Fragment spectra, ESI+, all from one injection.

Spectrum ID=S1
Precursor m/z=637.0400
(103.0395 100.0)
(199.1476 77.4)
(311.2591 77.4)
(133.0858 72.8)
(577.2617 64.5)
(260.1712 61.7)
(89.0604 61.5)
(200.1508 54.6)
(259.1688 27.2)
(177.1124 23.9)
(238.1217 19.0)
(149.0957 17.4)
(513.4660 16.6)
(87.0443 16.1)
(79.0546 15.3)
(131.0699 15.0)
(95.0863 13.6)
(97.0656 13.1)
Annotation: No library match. Formula: undetermined. Low-mass fragments fit 133.0858 C6H13O3+, 131.0699 C6H11O3+, 103.0395 C4H7O3+, 87.0443 C4H7O2+, 79.0546 C6H7+. Eluted at 353 s.

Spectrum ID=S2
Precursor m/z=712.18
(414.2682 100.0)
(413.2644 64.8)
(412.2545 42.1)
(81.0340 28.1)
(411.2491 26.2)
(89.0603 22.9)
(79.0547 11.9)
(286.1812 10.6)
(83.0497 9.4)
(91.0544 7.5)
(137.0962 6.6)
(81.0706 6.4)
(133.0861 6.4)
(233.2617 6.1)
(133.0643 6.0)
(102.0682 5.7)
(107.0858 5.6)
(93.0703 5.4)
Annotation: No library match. Formula: undetermined. Low-mass fragments fit 137.0962 C9H13O+, 133.0861 C6H13O3+, 107.0858 C8H11+, 93.0703 C7H9+, 91.0544 C7H7+, 89.0603 C4H9O2+, 83.0497 C5H7O+, 81.0340 C5H5O+, 79.0547 C6H7+. Eluted at 355 s.

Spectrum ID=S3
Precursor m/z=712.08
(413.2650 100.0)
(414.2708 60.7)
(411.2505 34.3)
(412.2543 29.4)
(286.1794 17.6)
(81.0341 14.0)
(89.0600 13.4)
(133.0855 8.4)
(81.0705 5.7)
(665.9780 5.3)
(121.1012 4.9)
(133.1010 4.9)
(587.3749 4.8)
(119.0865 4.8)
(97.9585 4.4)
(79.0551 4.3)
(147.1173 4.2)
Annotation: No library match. Formula: undetermined. Low-mass fragments fit 89.0600 C4H9O2+, 81.0341 C5H5O+. Eluted at 355 s.

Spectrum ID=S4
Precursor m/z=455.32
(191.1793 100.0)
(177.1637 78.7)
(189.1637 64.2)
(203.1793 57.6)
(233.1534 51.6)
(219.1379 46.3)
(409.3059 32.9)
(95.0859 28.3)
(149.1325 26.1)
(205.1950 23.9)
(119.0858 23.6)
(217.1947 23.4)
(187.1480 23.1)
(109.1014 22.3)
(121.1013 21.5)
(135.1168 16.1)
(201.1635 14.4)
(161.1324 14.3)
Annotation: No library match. Formula: undetermined. Low-mass fragments fit 161.1324 C12H17+, 149.1325 C11H17+, 135.1168 C10H15+, 121.1013 C9H13+, 119.0858 C9H11+, 109.1014 C8H13+, 95.0859 C7H11+. Eluted at 357 s.

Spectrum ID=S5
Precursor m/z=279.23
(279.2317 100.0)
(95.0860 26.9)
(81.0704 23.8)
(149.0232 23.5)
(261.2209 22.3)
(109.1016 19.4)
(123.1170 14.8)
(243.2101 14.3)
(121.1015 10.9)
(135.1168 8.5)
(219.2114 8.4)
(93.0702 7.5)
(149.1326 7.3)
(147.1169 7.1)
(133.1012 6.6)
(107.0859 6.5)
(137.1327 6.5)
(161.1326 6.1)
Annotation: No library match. Formula: undetermined. Low-mass fragments fit 161.1326 C12H17+, 149.1326 C11H17+, 147.1169 C11H15+, 135.1168 C10H15+, 133.1012 C10H13+, 123.1170 C9H15+. Eluted at 357 s.

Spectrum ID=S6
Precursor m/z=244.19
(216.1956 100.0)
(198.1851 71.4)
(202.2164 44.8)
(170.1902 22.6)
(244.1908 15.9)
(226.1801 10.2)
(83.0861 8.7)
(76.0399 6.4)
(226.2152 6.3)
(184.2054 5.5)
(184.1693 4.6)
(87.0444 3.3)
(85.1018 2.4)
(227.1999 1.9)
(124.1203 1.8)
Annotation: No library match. Formula: undetermined. Low-mass fragments fit 170.1902 C11H24N+, 83.0861 C6H11+, 76.0399 C2H6NO2+. Eluted at 358 s.

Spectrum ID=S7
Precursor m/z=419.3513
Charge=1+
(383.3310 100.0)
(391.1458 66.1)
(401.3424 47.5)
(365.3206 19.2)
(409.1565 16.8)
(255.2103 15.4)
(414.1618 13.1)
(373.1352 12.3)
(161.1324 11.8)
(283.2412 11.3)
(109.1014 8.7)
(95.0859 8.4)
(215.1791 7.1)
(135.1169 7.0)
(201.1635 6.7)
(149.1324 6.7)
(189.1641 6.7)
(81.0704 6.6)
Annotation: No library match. Formula: undetermined. Low-mass fragments fit 161.1324 C12H17+, 149.1324 C11H17+, 135.1169 C10H15+, 109.1014 C8H13+, 95.0859 C7H11+, 81.0704 C6H9+. Eluted at 359 s.

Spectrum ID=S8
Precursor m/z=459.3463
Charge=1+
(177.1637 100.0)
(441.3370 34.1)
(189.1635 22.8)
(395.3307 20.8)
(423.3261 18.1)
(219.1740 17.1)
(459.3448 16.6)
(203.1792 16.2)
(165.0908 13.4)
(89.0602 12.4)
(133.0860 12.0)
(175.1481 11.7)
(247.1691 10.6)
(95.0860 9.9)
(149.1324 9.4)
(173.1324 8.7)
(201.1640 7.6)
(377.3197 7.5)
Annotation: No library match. Formula: undetermined. Low-mass fragments fit 173.1324 C13H17+, 149.1324 C11H17+, 133.0860 C6H13O3+, 95.0860 C7H11+, 89.0602 C4H9O2+. Eluted at 359 s.

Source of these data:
Organism or sample type: Homo sapiens
MS platform: Q Exactive
Study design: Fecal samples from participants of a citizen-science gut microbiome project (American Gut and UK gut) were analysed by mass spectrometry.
Material: feces
Method: Q Exactive
Title: AMG SeedGrant
